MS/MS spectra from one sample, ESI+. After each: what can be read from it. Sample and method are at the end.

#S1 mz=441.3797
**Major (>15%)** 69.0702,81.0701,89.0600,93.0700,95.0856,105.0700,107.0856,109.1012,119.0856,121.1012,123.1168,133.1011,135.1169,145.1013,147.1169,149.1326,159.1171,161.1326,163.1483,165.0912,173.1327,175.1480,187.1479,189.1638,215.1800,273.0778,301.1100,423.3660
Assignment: Formula candidates: C24H49N4O3+ (score 0.79, explains 100%). The first would be C24H48N4O3 as [M+H]+. Assuming C24H49N4O3+: assigned ions: 215.1800 C16H23+, 189.1638 C14H21+, 187.1479 C14H19+, 175.1480 C13H19+, 173.1327 C13H17+, 165.0912 C10H13O2+, 163.1483 C12H19+, 161.1326 C12H17+, 159.1171 C12H15+, 149.1326 C11H17+, 147.1169 C11H15+, 145.1013 C11H13+, 135.1169 C10H15+, 133.1011 C10H13+, 123.1168 C9H15+, 121.1012 C9H13+, 119.0856 C9H11+, 109.1012 C8H13+, 107.0856 C8H11+, 105.0700 C8H9+, 95.0856 C7H11+, 93.0700 C7H9+, 81.0701 C6H9+, 69.0702 C5H9+. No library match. Observed at 324 s.

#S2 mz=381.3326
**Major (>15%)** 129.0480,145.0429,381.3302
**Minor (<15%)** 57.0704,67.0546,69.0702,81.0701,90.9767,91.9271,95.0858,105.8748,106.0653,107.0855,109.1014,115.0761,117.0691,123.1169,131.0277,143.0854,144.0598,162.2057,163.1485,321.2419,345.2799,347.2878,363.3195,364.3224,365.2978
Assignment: By mass alone: 163.1485 C12H19+, 109.1014 C8H13+, 107.0855 C8H11+, 106.0653 C7H8N+, 95.0858 C7H11+, 81.0701 C6H9+, 69.0702 C5H9+, 57.0704 C4H9+. No confident formula. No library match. Observed at 320 s.

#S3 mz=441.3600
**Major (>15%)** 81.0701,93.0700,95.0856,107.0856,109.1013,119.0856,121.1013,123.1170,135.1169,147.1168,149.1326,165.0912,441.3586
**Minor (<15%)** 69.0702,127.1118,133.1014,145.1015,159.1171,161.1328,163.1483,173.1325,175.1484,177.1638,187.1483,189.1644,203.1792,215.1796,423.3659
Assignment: By mass alone: 173.1325 C13H17+, 163.1483 C12H19+, 161.1328 C12H17+, 159.1171 C12H15+, 149.1326 C11H17+, 147.1168 C11H15+, 145.1015 C11H13+, 135.1169 C10H15+, 133.1014 C10H13+, 123.1170 C9H15+, 121.1013 C9H13+, 119.0856 C9H11+, 109.1013 C8H13+, 107.0856 C8H11+, 95.0856 C7H11+, 93.0700 C7H9+, 81.0701 C6H9+, 69.0702 C5H9+. Formula candidates: C26H49O5+ (score 0.36, explains 100%). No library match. Observed at 321 s.

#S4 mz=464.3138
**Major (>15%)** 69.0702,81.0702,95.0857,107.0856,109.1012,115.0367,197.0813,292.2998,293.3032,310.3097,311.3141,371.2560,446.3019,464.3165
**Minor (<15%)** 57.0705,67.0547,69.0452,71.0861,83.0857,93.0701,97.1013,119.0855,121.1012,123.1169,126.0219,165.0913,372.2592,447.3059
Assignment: Likely formula C23H46NO6P ([M+H]+, ion C23H47NO6P+). Confidence 0.80. Observed at 317 s.
Assigned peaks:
  m/z 464.3165 precursor
  m/z 446.3019 C23H45NO5P+
  m/z 371.2560 C17H40O6P+
  m/z 310.3097 C20H40NO+
  m/z 292.2998 C20H38N+
  m/z 165.0913 C10H13O2+
  m/z 123.1169 C9H15+
  m/z 121.1012 C9H13+
  m/z 119.0855 C9H11+
  m/z 109.1012 C8H13+
  m/z 107.0856 C8H11+
  m/z 97.1013 C7H13+
  m/z 95.0857 C7H11+
  m/z 93.0701 C7H9+
  m/z 83.0857 C6H11+
  m/z 81.0702 C6H9+
  m/z 71.0861 C5H11+
  m/z 69.0702 C5H9+
  m/z 67.0547 C5H7+
  m/z 57.0705 C4H9+

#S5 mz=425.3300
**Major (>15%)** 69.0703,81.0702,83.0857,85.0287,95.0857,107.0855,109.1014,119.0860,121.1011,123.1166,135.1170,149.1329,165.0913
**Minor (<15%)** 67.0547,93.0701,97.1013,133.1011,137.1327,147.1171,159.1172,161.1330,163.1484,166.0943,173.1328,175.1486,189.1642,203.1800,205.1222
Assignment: By mass alone: 173.1328 C13H17+, 163.1484 C12H19+, 161.1330 C12H17+, 159.1172 C12H15+, 149.1329 C11H17+, 147.1171 C11H15+, 137.1327 C10H17+, 135.1170 C10H15+, 133.1011 C10H13+, 123.1166 C9H15+, 121.1011 C9H13+, 119.0860 C9H11+, 109.1014 C8H13+, 107.0855 C8H11+, 97.1013 C7H13+, 95.0857 C7H11+, 93.0701 C7H9+, 85.0287 C4H5O2+, 83.0857 C6H11+, 81.0702 C6H9+, 69.0703 C5H9+, 67.0547 C5H7+. No confident formula. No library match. Observed at 318 s.

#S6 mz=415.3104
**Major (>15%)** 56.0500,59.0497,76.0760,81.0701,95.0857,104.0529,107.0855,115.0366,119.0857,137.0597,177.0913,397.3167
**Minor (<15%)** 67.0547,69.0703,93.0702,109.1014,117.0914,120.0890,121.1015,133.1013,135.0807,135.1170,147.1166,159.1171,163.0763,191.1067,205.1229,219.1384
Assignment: By mass alone: 159.1171 C12H15+, 147.1166 C11H15+, 135.1170 C10H15+, 133.1013 C10H13+, 121.1015 C9H13+, 119.0857 C9H11+, 109.1014 C8H13+, 107.0855 C8H11+, 95.0857 C7H11+, 93.0702 C7H9+, 81.0701 C6H9+, 76.0760 C3H10NO+, 69.0703 C5H9+, 67.0547 C5H7+, 59.0497 C3H7O+, 56.0500 C3H6N+. No confident formula. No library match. Observed at 316 s.

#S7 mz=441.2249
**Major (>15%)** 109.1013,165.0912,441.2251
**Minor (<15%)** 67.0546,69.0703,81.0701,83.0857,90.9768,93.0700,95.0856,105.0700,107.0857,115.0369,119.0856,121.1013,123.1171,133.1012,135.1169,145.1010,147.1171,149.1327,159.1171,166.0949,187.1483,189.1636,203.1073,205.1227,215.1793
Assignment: Best ion formula, uncertain: C24H34NaO6+. Confidence 0.53. Observed at 319 s.
Assigned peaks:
  m/z 441.2251 precursor
  m/z 215.1793 C16H23+
  m/z 205.1227 C13H17O2+
  m/z 203.1073 C13H15O2+
  m/z 189.1636 C14H21+
  m/z 187.1483 C14H19+
  m/z 165.0912 C10H13O2+
  m/z 159.1171 C12H15+
  m/z 149.1327 C11H17+
  m/z 147.1171 C11H15+
  m/z 145.1010 C11H13+
  m/z 135.1169 C10H15+
  m/z 133.1012 C10H13+
  m/z 123.1171 C9H15+
  m/z 121.1013 C9H13+
  m/z 119.0856 C9H11+
  m/z 115.0369 C3H8NaO3+
  m/z 109.1013 C8H13+
  m/z 107.0857 C8H11+
  m/z 105.0700 C8H9+
  m/z 95.0856 C7H11+
  m/z 93.0700 C7H9+
  m/z 83.0857 C6H11+
  m/z 81.0701 C6H9+
  m/z 69.0703 C5H9+
  m/z 67.0546 C5H7+

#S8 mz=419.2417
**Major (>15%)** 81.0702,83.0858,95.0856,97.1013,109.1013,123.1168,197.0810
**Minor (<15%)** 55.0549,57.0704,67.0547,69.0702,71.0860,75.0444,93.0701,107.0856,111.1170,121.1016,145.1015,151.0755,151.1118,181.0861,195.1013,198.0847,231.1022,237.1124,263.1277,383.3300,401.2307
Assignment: Likely formula C24H34O6 ([M+H]+, ion C24H35O6+). Confidence 0.71. Observed at 320 s.
Assigned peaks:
  m/z 401.2307 C24H33O5+
  m/z 263.1277 C15H19O4+
  m/z 237.1124 C13H17O4+
  m/z 231.1022 C14H15O3+
  m/z 197.0810 C10H13O4+
  m/z 195.1013 C11H15O3+
  m/z 181.0861 C10H13O3+
  m/z 151.1118 C10H15O+
  m/z 151.0755 C9H11O2+
  m/z 145.1015 C11H13+
  m/z 123.1168 C9H15+
  m/z 121.1016 C9H13+
  m/z 111.1170 C8H15+
  m/z 109.1013 C8H13+
  m/z 107.0856 C8H11+
  m/z 97.1013 C7H13+
  m/z 95.0856 C7H11+
  m/z 93.0701 C7H9+
  m/z 83.0858 C6H11+
  m/z 81.0702 C6H9+
  m/z 75.0444 C3H7O2+
  m/z 71.0860 C5H11+
  m/z 69.0702 C5H9+
  m/z 67.0547 C5H7+
  m/z 57.0704 C4H9+
  m/z 55.0549 C4H7+

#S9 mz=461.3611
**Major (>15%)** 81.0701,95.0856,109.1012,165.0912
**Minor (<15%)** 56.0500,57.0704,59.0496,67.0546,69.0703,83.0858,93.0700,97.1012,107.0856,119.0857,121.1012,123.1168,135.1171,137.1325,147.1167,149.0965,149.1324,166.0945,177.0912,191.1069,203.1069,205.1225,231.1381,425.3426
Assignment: [M+H]+ of C29H48O4; a weak lead is 13'-carboxy-alpha-tocopherol, Cc1c(C)c2c(c(C)c1O)CCC(C)(CCCC(C)CCCC(C)CCCC(C)C(=O)O)O2 or something close to it. Class: Prenol lipids. Confidence 0.52. Observed at 319 s.
Assigned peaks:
  m/z 425.3426 C29H45O2+
  m/z 231.1381 C15H19O2+
  m/z 205.1225 C13H17O2+
  m/z 203.1069 C13H15O2+
  m/z 191.1069 C12H15O2+
  m/z 177.0912 C11H13O2+
  m/z 165.0912 C10H13O2+
  m/z 149.0965 C10H13O+
  m/z 147.1167 C11H15+
  m/z 137.1325 C10H17+
  m/z 135.1171 C10H15+
  m/z 123.1168 C9H15+
  m/z 121.1012 C9H13+
  m/z 109.1012 C8H13+
  m/z 107.0856 C8H11+
  m/z 97.1012 C7H13+
  m/z 95.0856 C7H11+
  m/z 93.0700 C7H9+
  m/z 83.0858 C6H11+
  m/z 81.0701 C6H9+
  m/z 69.0703 C5H9+
  m/z 59.0496 C3H7O+
  m/z 57.0704 C4H9+
Candidates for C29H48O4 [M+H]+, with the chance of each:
  0.52 13'-carboxy-alpha-tocopherol, Cc1c(C)c2c(c(C)c1O)CCC(C)(CCCC(C)CCCC(C)CCCC(C)C(=O)O)O2
  0.48 not listed

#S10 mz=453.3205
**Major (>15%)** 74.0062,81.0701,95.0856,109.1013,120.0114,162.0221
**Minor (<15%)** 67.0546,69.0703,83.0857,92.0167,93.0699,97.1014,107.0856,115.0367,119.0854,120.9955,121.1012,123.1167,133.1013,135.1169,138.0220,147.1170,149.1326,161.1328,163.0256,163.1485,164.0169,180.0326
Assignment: Best ion formula, uncertain: C24H46NaO6+. This scan alone may not settle the call. Much of the strong signal is not assigned to this ion. Observed at 319 s.

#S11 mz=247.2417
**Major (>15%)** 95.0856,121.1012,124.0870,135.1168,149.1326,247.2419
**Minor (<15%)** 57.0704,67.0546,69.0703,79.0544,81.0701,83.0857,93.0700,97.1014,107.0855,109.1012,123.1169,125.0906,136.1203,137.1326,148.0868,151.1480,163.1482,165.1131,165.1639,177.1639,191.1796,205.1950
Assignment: Ion formula C18H31+; adduct and structure open. Confidence 1.00. Observed at 325 s.
Assigned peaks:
  m/z 247.2419 precursor
  m/z 191.1796 C14H23+
  m/z 177.1639 C13H21+
  m/z 163.1482 C12H19+
  m/z 149.1326 C11H17+
  m/z 135.1168 C10H15+
  m/z 123.1169 C9H15+
  m/z 121.1012 C9H13+
  m/z 109.1012 C8H13+
  m/z 107.0855 C8H11+
  m/z 95.0856 C7H11+
  m/z 93.0700 C7H9+
  m/z 83.0857 C6H11+
  m/z 81.0701 C6H9+
  m/z 79.0544 C6H7+
  m/z 69.0703 C5H9+
  m/z 67.0546 C5H7+
Candidates, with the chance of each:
  0.16 octadeca-7,9,12-trien-6-ol, CCCCCC=CCC=CC=CC(O)CCCCC as [M+H-H2O]+
  0.08 octadeca-9,12,15-trien-8-ol, CCC=CCC=CCC=CC(O)CCCCCCC as [M+H-H2O]+
  0.06 octadeca-3,6,9,12-tetraene, CCC=CCC=CCC=CCC=CCCCCC as [M+H]+
  0.70 not listed

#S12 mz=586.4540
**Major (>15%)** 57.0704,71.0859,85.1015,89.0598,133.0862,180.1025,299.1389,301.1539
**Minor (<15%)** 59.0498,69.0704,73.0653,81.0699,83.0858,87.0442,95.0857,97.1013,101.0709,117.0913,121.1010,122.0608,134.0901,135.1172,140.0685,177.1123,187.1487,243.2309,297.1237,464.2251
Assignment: Best ion formula, uncertain: C29H64NO10+. Class: Organooxygen compounds. Confidence 0.78. Observed at 322 s.
Assigned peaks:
  m/z 180.1025 C10H14NO2+
  m/z 177.1123 C8H17O4+
  m/z 133.0862 C6H13O3+
  m/z 95.0857 C7H11+
  m/z 89.0598 C4H9O2+
  m/z 87.0442 C4H7O2+
  m/z 85.1015 C6H13+
  m/z 83.0858 C6H11+
  m/z 71.0859 C5H11+
  m/z 57.0704 C4H9+

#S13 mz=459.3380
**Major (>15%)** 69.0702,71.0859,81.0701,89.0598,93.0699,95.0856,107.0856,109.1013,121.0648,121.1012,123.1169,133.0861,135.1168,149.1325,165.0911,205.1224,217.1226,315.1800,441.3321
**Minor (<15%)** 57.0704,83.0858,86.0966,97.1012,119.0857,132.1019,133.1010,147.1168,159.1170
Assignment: By mass alone: 159.1170 C12H15+, 149.1325 C11H17+, 147.1168 C11H15+, 135.1168 C10H15+, 133.1010 C10H13+, 123.1169 C9H15+, 121.1012 C9H13+, 119.0857 C9H11+, 109.1013 C8H13+, 107.0856 C8H11+, 97.1012 C7H13+, 95.0856 C7H11+, 93.0699 C7H9+, 89.0598 C4H9O2+, 86.0966 C5H12N+, 83.0858 C6H11+, 81.0701 C6H9+, 71.0859 C5H11+, 69.0702 C5H9+, 57.0704 C4H9+. Possible markers: 89.0598 (polyethylene glycol unit). No confident formula. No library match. Observed at 325 s.

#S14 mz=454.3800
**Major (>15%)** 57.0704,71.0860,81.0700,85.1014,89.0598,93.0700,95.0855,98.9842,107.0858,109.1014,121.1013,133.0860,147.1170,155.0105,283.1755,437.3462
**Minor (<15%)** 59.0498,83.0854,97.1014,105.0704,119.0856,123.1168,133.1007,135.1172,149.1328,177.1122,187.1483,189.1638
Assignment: By mass alone: 149.1328 C11H17+, 147.1170 C11H15+, 135.1172 C10H15+, 123.1168 C9H15+, 121.1013 C9H13+, 119.0856 C9H11+, 109.1014 C8H13+, 107.0858 C8H11+, 105.0704 C8H9+, 97.1014 C7H13+, 95.0855 C7H11+, 93.0700 C7H9+, 89.0598 C4H9O2+, 85.1014 C6H13+, 83.0854 C6H11+, 81.0700 C6H9+, 71.0860 C5H11+, 59.0498 C3H7O+, 57.0704 C4H9+. Possible markers: 89.0598 (polyethylene glycol unit). No confident formula. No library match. Observed at 323 s.

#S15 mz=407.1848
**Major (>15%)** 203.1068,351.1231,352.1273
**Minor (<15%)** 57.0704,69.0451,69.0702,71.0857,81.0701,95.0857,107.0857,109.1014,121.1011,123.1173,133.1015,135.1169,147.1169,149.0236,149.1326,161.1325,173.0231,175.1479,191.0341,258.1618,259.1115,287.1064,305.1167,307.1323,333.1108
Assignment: Best ion formula, uncertain: C25H27O5+. Confidence 0.53. Observed at 321 s.
Assigned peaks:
  m/z 351.1231 C21H19O5+
  m/z 333.1108 C21H17O4+
  m/z 307.1323 C20H19O3+
  m/z 305.1167 C20H17O3+
  m/z 259.1115 C19H15O+
  m/z 203.1068 C13H15O2+
  m/z 191.0341 C10H7O4+
  m/z 161.1325 C12H17+
  m/z 149.1326 C11H17+
  m/z 149.0236 C8H5O3+
  m/z 147.1169 C11H15+
  m/z 135.1169 C10H15+
  m/z 133.1015 C10H13+
  m/z 121.1011 C9H13+
  m/z 109.1014 C8H13+
  m/z 107.0857 C8H11+
  m/z 95.0857 C7H11+
  m/z 81.0701 C6H9+
  m/z 69.0702 C5H9+
  m/z 57.0704 C4H9+

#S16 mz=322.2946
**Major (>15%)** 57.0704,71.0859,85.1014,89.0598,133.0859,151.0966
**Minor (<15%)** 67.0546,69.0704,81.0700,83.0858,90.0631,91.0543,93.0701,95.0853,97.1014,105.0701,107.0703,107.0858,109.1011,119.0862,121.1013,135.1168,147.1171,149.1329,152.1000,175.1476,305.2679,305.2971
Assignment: [M+NH4]+ of C17H36O4; probably 2-[2-(2-undecoxyethoxy)ethoxy]ethanol, CCCCCCCCCCCOCCOCCOCCO or a near isomer. Class: Organooxygen compounds. Confidence 0.71. Observed at 324 s.
Assigned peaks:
  m/z 305.2679 C17H37O4+
  m/z 151.0966 C6H15O4+
  m/z 121.1013 C9H13+
  m/z 109.1011 C8H13+
  m/z 107.0858 C8H11+
  m/z 107.0703 C4H11O3+
  m/z 97.1014 C7H13+
  m/z 95.0853 C7H11+
  m/z 85.1014 C6H13+
  m/z 81.0700 C6H9+
  m/z 71.0859 C5H11+
  m/z 69.0704 C5H9+
  m/z 57.0704 C4H9+
Candidates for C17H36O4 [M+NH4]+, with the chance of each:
  0.71 2-[2-(2-undecoxyethoxy)ethoxy]ethanol, CCCCCCCCCCCOCCOCCOCCO
  0.29 not listed

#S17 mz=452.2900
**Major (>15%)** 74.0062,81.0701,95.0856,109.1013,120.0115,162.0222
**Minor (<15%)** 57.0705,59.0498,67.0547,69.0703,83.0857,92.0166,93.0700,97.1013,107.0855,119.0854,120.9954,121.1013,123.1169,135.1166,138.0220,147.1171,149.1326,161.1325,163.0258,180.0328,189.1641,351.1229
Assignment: By mass alone: 149.1326 C11H17+, 147.1171 C11H15+, 135.1166 C10H15+, 123.1169 C9H15+, 121.1013 C9H13+, 119.0854 C9H11+, 109.1013 C8H13+, 107.0855 C8H11+, 95.0856 C7H11+, 93.0700 C7H9+, 81.0701 C6H9+, 69.0703 C5H9+, 67.0547 C5H7+. No confident formula. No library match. Observed at 321 s.

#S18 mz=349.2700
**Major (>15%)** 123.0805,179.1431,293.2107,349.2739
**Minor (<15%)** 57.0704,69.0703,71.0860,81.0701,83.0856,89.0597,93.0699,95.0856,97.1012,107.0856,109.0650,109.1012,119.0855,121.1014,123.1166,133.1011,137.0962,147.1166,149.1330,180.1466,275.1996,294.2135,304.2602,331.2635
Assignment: Best ion formula, uncertain: C22H37O3+. Confidence 0.77. Observed at 325 s.
Assigned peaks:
  m/z 349.2739 precursor
  m/z 331.2635 C22H35O2+
  m/z 293.2107 C18H29O3+
  m/z 275.1996 C18H27O2+
  m/z 179.1431 C12H19O+
  m/z 149.1330 C11H17+
  m/z 147.1166 C11H15+
  m/z 137.0962 C9H13O+
  m/z 133.1011 C10H13+
  m/z 123.1166 C9H15+
  m/z 123.0805 C8H11O+
  m/z 121.1014 C9H13+
  m/z 119.0855 C9H11+
  m/z 109.1012 C8H13+
  m/z 109.0650 C7H9O+
  m/z 107.0856 C8H11+
  m/z 97.1012 C7H13+
  m/z 95.0856 C7H11+
  m/z 93.0699 C7H9+
  m/z 83.0856 C6H11+
  m/z 81.0701 C6H9+
  m/z 71.0860 C5H11+
  m/z 69.0703 C5H9+
  m/z 57.0704 C4H9+
Candidates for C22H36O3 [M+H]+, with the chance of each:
  0.09 CCCC=Cc1oc(CCCCCCCCCCC(=O)O)c(C)c1C
  0.07 12,15-Epoxy-13,14-dimethyleicosa-10,12,14-trienoic acid, CCCCCc1oc(C=CCCCCCCCCC(=O)O)c(C)c1C
  0.84 not listed

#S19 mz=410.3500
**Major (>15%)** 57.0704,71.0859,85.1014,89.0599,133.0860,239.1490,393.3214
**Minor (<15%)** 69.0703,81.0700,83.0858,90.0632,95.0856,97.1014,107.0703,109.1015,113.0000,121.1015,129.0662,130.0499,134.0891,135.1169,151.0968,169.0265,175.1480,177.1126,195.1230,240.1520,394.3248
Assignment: [M+NH4]+ of C21H44O6; a weak lead is 2-[2-[2-[2-(2-undecoxyethoxy)ethoxy]ethoxy]ethoxy]ethanol, CCCCCCCCCCCOCCOCCOCCOCCOCCO or something close to it. Confidence 0.55. Observed at 323 s.
Assigned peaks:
  m/z 393.3214 C21H45O6+
  m/z 239.1490 C10H23O6+
  m/z 195.1230 C8H19O5+
  m/z 175.1480 C13H19+
  m/z 151.0968 C6H15O4+
  m/z 109.1015 C8H13+
  m/z 97.1014 C7H13+
  m/z 95.0856 C7H11+
  m/z 85.1014 C6H13+
  m/z 83.0858 C6H11+
  m/z 81.0700 C6H9+
  m/z 71.0859 C5H11+
  m/z 57.0704 C4H9+
Candidates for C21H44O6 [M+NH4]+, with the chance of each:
  0.55 2-[2-[2-[2-(2-undecoxyethoxy)ethoxy]ethoxy]ethoxy]ethanol, CCCCCCCCCCCOCCOCCOCCOCCOCCO
  0.06 CC(C)CCCCCCCCOCCOCCOCCOCCOCCO
  0.05 CCCCCCCC(C)CCOCCOCCOCCOCCOCCO
  0.05 CCC(C)CCCCCCCOCCOCCOCCOCCOCCO
  0.29 not listed

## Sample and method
Source: Mus musculus
Acquired on: Q Exactive
Study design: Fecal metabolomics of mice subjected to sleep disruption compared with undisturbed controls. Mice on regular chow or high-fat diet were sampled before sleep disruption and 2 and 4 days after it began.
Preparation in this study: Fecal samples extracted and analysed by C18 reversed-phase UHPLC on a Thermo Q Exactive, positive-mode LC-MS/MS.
Time: day 4 of sleep disruption
Strain: C57BL/6N
Medium: high-fat diet
Method: C18 RP UHPLC, Q Exactive, positive mode
Latitude and longitude as deposited: 42.06 N, 87.67 W
Treatment: sleep disruption
Material: feces
Study: ONR MouseStudy
